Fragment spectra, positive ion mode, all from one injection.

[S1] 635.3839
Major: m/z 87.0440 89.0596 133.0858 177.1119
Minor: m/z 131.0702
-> [M+H]+ of C28H58O15, probably HO-PEG14-OH, OCCOCCOCCOCCOCCOCCOCCOCCOCCOCCOCCOCCOCCOCCO. Class: Organooxygen compounds. Estimated probability 0.83. tR 203 s.
Structure candidates for C28H58O15 [M+H]+, most likely first: HO-PEG14-OH, OCCOCCOCCOCCOCCOCCOCCOCCOCCOCCOCCOCCOCCOCCO 0.83; not listed 0.17
Annotated peaks: 87.0440: C4H7O2+; 89.0596: C4H9O2+ (piece *CCOCCO); 131.0702: C6H11O3+; 133.0858: C6H13O3+ (piece *CCOCCOCCO); 177.1119: C8H17O4+ (piece *CCOCCOCCOCCO)

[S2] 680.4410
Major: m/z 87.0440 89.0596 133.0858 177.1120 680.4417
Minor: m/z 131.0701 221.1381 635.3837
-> C30H66NO15+; most likely C30H62O15 as [M+NH4]+. No structure assigned. Class: Organooxygen compounds. Estimated probability 0.87. tR 204 s.
Structure candidates for C30H62O15 [M+NH4]+, most likely first: CCOCCOCCOCCOCCOCCOCCOCCOCCOCCOCCOCCOCCOCCOCCO 0.43; OCCOCCOCCOCCOCCOCCOCCCCOCCOCCOCCOCCOCCOCCOCCO 0.17; not listed 0.40
Annotated peaks: 87.0440: C4H7O2+; 89.0596: C4H9O2+; 131.0701: C6H11O3+; 133.0858: C6H13O3+; 177.1120: C8H17O4+; 221.1381: C10H21O5+; 635.3837: C28H59O15+; 680.4417: precursor

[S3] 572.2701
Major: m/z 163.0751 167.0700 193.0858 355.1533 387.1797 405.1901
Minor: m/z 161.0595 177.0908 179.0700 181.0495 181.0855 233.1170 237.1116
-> [M+NH4]+ of C27H38O12; a weak lead is Ssioriside, COc1cc(CC(CO)C(COC2OCC(O)C(O)C2O)Cc2cc(OC)c(O)c(OC)c2)cc(OC)c1O or something close to it. Class: Lignan glycosides. Estimated probability 0.69. tR 204 s.
Structure candidates for C27H38O12 [M+NH4]+, most likely first: Ssioriside, COc1cc(CC(CO)C(COC2OCC(O)C(O)C2O)Cc2cc(OC)c(O)c(OC)c2)cc(OC)c1O 0.69; not listed 0.31
Annotated peaks: 161.0595: C10H9O2+; 163.0751: C10H11O2+; 167.0700: C9H11O3+; 177.0908: C11H13O2+; 179.0700: C10H11O3+; 181.0495: C9H9O4+; 181.0855: C10H13O3+; 193.0858: C11H13O3+; 233.1170: C14H17O3+; 237.1116: C13H17O4+; 405.1901: C22H29O7+

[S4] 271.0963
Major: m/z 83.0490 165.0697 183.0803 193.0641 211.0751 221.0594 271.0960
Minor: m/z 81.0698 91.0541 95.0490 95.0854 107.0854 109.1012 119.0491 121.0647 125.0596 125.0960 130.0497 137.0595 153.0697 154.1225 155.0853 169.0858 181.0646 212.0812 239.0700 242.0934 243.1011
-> [M+H]+ of C16H14O4; a weak lead is COc1cc(C=Cc2ccc(O)c(C=O)c2)ccc1O or something close to it. Class: Stilbenes. Estimated probability 0.50. tR 205 s.
Structure candidates for C16H14O4 [M+H]+, most likely first: COc1cc(C=Cc2ccc(O)c(C=O)c2)ccc1O 0.12; COc1cc(C=Cc2ccc(O)cc2)cc(C=O)c1O (in silico) 0.05; not listed 0.83
Annotated peaks: 81.0698: C6H9+; 83.0490: C5H7O+; 91.0541: C7H7+; 95.0490: C6H7O+; 107.0854: C8H11+; 119.0491: C8H7O+; 121.0647: C8H9O+; 125.0596: C7H9O2+; 137.0595: C8H9O2+; 153.0697: C12H9+; 155.0853: C12H11+; 165.0697: C13H9+; 181.0646: C13H9O+; 183.0803: C13H11O+; 193.0641: C14H9O+; 211.0751: C14H11O2+; 221.0594: C15H9O2+; 239.0700: C15H11O3+; 242.0934: C15H14O3+•; 243.1011: C15H15O3+; 271.0960: precursor

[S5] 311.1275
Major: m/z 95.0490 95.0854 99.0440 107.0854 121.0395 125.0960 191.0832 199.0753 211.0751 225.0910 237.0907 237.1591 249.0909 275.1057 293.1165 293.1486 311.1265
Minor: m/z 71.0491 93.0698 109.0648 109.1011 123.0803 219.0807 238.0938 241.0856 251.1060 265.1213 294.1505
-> C19H19O4+; most likely C19H18O4 as [M+H]+. No structure assigned. Estimated probability 0.73. tR 206 s.
Structure candidates for C19H18O4 [M+H]+, most likely first: O=C1C=CCCc2ccc(O)c(c2)-c2cc(ccc2O)CC1O 0.04; O=C1Cc2ccc(O)c(c2)-c2cc(ccc2O)CCCC2OC12 0.04; O=C1CCc2ccc(O)c(c2)-c2cc(ccc2O)CCC2OC12 0.04; O=C1C=CC(O)Cc2ccc(O)c(c2)-c2cc(ccc2O)CC1 0.03; not listed 0.85
Annotated peaks: 71.0491: C4H7O+; 93.0698: C7H9+; 95.0490: C6H7O+; 95.0854: C7H11+; 99.0440: C5H7O2+; 107.0854: C8H11+; 109.0648: C7H9O+; 109.1011: C8H13+; 123.0803: C8H11O+; 125.0960: C8H13O+; 199.0753: C13H11O2+; 211.0751: C14H11O2+; 219.0807: C16H11O+; 225.0910: C15H13O2+; 237.0907: C16H13O2+; 241.0856: C15H13O3+; 249.0909: C17H13O2+; 251.1060: C17H15O2+; 265.1213: C18H17O2+; 275.1057: C19H15O2+; 293.1165: C19H17O3+; 311.1265: precursor

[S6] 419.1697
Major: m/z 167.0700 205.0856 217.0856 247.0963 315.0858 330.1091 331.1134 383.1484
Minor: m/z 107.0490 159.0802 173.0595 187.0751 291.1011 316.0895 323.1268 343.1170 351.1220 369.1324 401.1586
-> Likely syringaresinol, COc1cc(C2OCC3C(c4cc(OC)c(O)c(OC)c4)OCC23)cc(OC)c1O or a close isomer (C22H26O8, [M+H]+). Estimated probability 0.80. tR 206 s.
Structure candidates for C22H26O8 [M+H]+, most likely first: syringaresinol, COc1cc(C2OCC3C(c4cc(OC)c(O)c(OC)c4)OCC23)cc(OC)c1O 0.43; not listed 0.57
Annotated peaks: 107.0490: C7H7O+; 159.0802: C11H11O+; 167.0700: C9H11O3+; 173.0595: C11H9O2+; 187.0751: C12H11O2+; 205.0856: C12H13O3+; 217.0856: C13H13O3+; 247.0963: C14H15O4+; 291.1011: C19H15O3+; 315.0858: C17H15O6+; 323.1268: C20H19O4+; 330.1091: C18H18O6+•; 343.1170: C19H19O6+; 351.1220: C21H19O5+; 369.1324: C21H21O6+; 383.1484: C22H23O6+; 401.1586: C22H25O7+

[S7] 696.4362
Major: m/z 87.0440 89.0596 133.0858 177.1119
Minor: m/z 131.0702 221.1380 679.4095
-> [M+NH4]+ of C30H62O16, probably HO-PEG15-OH, OCCOCCOCCOCCOCCOCCOCCOCCOCCOCCOCCOCCOCCOCCOCCO. Class: Organooxygen compounds. Estimated probability 0.89. tR 207 s.
Structure candidates for C30H62O16 [M+NH4]+, most likely first: HO-PEG15-OH, OCCOCCOCCOCCOCCOCCOCCOCCOCCOCCOCCOCCOCCOCCOCCO 0.89; not listed 0.11
Annotated peaks: 87.0440: C4H7O2+; 89.0596: C4H9O2+ (piece *CCOCCO); 131.0702: C6H11O3+; 133.0858: C6H13O3+ (piece *CCOCCOCCO); 177.1119: C8H17O4+ (piece *CCOCCOCCOCCO); 221.1380: C10H21O5+ (piece *CCOCCOCCOCCOCCO); 679.4095: C30H63O16+

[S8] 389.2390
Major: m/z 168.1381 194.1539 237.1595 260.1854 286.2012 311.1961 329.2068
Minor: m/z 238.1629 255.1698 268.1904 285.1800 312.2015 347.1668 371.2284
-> C17H33N4O6+; most likely C17H32N4O6 as [M+H]+. No structure assigned. Estimated probability 0.70. tR 208 s.
Annotated peaks: 168.1381: C10H18NO+; 194.1539: C12H20NO+; 237.1595: C13H21N2O2+; 255.1698: C13H23N2O3+; 260.1854: C13H26NO4+; 268.1904: C15H26NO3+; 285.1800: C14H25N2O4+; 286.2012: C15H28NO4+; 311.1961: C16H27N2O4+; 329.2068: C16H29N2O5+; 371.2284: C17H31N4O5+

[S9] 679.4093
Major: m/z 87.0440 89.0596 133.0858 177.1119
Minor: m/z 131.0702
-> [M+H]+ of C30H62O16, probably HO-PEG15-OH, OCCOCCOCCOCCOCCOCCOCCOCCOCCOCCOCCOCCOCCOCCOCCO. Class: Organooxygen compounds. Estimated probability 0.86. tR 208 s.
Structure candidates for C30H62O16 [M+H]+, most likely first: HO-PEG15-OH, OCCOCCOCCOCCOCCOCCOCCOCCOCCOCCOCCOCCOCCOCCOCCO 0.86; not listed 0.14
Annotated peaks: 87.0440: C4H7O2+; 89.0596: C4H9O2+ (piece *CCOCCO); 131.0702: C6H11O3+; 133.0858: C6H13O3+ (piece *CCOCCOCCO); 177.1119: C8H17O4+ (piece *CCOCCOCCOCCO)

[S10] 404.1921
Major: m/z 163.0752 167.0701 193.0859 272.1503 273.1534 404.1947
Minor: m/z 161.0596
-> C19H26N5O5+; most likely C19H25N5O5 as [M+H]+. No structure assigned. Estimated probability 0.83. tR 209 s.
Structure candidates for C19H25N5O5 [M+H]+, most likely first: CCCCCC(=O)Cc1cnc2c3ncn(C4OC(CO)C(O)C4O)c3ncn12 (in silico) 0.18; Nc1nc(C#CCCCC2(O)CCC2)nc2c1ncn2C1OC(CO)C(O)C1O 0.03; not listed 0.79
Annotated peaks: 161.0596: C10H9O2+; 163.0752: C10H11O2+; 167.0701: C9H11O3+; 193.0859: C11H13O3+; 272.1503: C14H18N5O+; 404.1947: precursor

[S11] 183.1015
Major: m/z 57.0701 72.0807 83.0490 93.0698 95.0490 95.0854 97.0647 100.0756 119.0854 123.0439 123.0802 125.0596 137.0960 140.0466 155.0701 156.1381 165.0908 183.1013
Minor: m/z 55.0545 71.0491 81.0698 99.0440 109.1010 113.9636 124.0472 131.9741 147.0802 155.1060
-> The ion is C10H15O3+. Estimated probability 0.99. tR 211 s.
Annotated peaks: 55.0545: C4H7+; 57.0701: C4H9+; 71.0491: C4H7O+; 81.0698: C6H9+; 83.0490: C5H7O+; 93.0698: C7H9+; 95.0490: C6H7O+; 95.0854: C7H11+; 97.0647: C6H9O+; 99.0440: C5H7O2+; 109.1010: C8H13+; 119.0854: C9H11+; 123.0439: C7H7O2+; 123.0802: C8H11O+; 125.0596: C7H9O2+; 137.0960: C9H13O+; 140.0466: C7H8O3+•; 147.0802: C10H11O+; 155.0701: C8H11O3+; 155.1060: C9H15O2+; 165.0908: C10H13O2+; 183.1013: precursor

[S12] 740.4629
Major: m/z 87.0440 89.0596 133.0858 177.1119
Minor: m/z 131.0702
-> [M+NH4]+ of C32H66O17, probably HO-PEG16-OH, OCCOCCOCCOCCOCCOCCOCCOCCOCCOCCOCCOCCOCCOCCOCCOCCO. Class: Organooxygen compounds. Estimated probability 0.84. tR 212 s.
Structure candidates for C32H66O17 [M+NH4]+, most likely first: HO-PEG16-OH, OCCOCCOCCOCCOCCOCCOCCOCCOCCOCCOCCOCCOCCOCCOCCOCCO 0.84; not listed 0.16
Annotated peaks: 87.0440: C4H7O2+; 89.0596: C4H9O2+ (piece *CCOCCO); 131.0702: C6H11O3+; 133.0858: C6H13O3+ (piece *CCOCCOCCO); 177.1119: C8H17O4+ (piece *CCOCCOCCOCCO)

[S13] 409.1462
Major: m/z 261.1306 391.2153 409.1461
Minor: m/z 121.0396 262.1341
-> Candidate ion formulas, none certain: C24H25O4S+ 0.28. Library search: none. tR 212 s.

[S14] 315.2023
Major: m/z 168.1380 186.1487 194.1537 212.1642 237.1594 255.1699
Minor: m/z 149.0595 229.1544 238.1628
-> By mass alone: 168.1380 C10H18NO+. Candidate ion formulas, none certain: C14H27N4O4+ 0.38. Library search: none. tR 214 s.

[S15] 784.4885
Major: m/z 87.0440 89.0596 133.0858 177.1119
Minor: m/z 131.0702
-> [M+NH4]+ of C34H70O18, probably HO-PEG17-OH, OCCOCCOCCOCCOCCOCCOCCOCCOCCOCCOCCOCCOCCOCCOCCOCCOCCO. Class: Organooxygen compounds. Estimated probability 0.87. tR 215 s.
Structure candidates for C34H70O18 [M+NH4]+, most likely first: HO-PEG17-OH, OCCOCCOCCOCCOCCOCCOCCOCCOCCOCCOCCOCCOCCOCCOCCOCCOCCO 0.87; not listed 0.13
Annotated peaks: 87.0440: C4H7O2+; 89.0596: C4H9O2+ (piece *CCOCCO); 131.0702: C6H11O3+; 133.0858: C6H13O3+ (piece *CCOCCOCCO); 177.1119: C8H17O4+ (piece *CCOCCOCCOCCO)

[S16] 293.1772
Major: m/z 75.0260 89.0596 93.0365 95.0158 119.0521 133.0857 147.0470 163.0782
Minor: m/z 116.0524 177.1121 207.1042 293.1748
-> Candidate ion formulas, none certain: C14H29O4S+ 0.84. Top candidate: [M+H]+ of C14H28O4S. Under C14H29O4S+: fragments: 207.1042 C9H19O3S+, 163.0782 C7H15O2S+, 147.0470 C6H11O2S+, 119.0521 C5H11OS+, 95.0158 C2H7O2S+, 93.0365 C3H9OS+, 75.0260 C3H7S+. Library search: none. tR 216 s.

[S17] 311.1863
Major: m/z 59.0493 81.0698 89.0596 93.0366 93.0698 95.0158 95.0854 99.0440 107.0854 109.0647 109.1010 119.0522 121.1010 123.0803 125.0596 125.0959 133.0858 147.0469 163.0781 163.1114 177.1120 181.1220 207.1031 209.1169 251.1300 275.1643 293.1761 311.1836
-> Best ion formula, uncertain: C17H27O5+. A better scan would help confirm this. Estimated probability 0.76. tR 217 s.
Annotated peaks: 59.0493: C3H7O+; 81.0698: C6H9+; 93.0698: C7H9+; 95.0854: C7H11+; 99.0440: C5H7O2+; 107.0854: C8H11+; 109.0647: C7H9O+; 109.1010: C8H13+; 121.1010: C9H13+; 123.0803: C8H11O+; 125.0596: C7H9O2+; 125.0959: C8H13O+; 163.1114: C11H15O+; 181.1220: C11H17O2+; 209.1169: C12H17O3+; 275.1643: C17H23O3+; 311.1836: precursor

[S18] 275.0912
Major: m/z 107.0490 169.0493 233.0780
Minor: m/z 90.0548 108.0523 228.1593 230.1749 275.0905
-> [M+H]+ of C15H14O5, probably phloretin, O=C(CCc1ccc(O)cc1)c1c(O)cc(O)cc1O. Class: Linear 1,3-diarylpropanoids. Estimated probability 0.85. tR 217 s.
Structure candidates for C15H14O5 [M+H]+, most likely first: phloretin, O=C(CCc1ccc(O)cc1)c1c(O)cc(O)cc1O 0.85; not listed 0.15
Annotated peaks: 107.0490: C7H7O+ hydroxybenzyl; 169.0493: C8H9O4+ (piece *CC(=O)c1c(O)cc(O)cc1O); 275.0905: precursor

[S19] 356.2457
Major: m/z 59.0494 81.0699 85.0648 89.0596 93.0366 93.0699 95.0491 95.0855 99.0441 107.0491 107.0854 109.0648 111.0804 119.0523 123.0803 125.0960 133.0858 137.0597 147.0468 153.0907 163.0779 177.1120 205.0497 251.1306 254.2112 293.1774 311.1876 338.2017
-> Neutral losses: C2H7N to 311.1876. By mass alone: 137.0597 C8H9O2+, 133.0858 C6H13O3+, 125.0960 C8H13O+, 123.0803 C8H11O+, 111.0804 C7H11O+, 109.0648 C7H9O+, 107.0854 C8H11+, 107.0491 C7H7O+, 99.0441 C5H7O2+, 95.0855 C7H11+, 95.0491 C6H7O+, 93.0699 C7H9+, 89.0596 C4H9O2+, 85.0648 C5H9O+, 81.0699 C6H9+, 59.0494 C3H7O+. Possible markers: 133.0858 (polyethylene glycol unit), 89.0596 (polyethylene glycol unit). No confident formula. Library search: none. tR 217 s.

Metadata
Source given for the study: built environment
Instrument: Q Exactive
Study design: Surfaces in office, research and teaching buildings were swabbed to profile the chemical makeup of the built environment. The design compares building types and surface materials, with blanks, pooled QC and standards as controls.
Method: C18 positive ESI Q Exactive Plus
Extract: 50% ethanol
Material: metal surface swab
Surface location: stair_handrail
Setting: teaching building
Title: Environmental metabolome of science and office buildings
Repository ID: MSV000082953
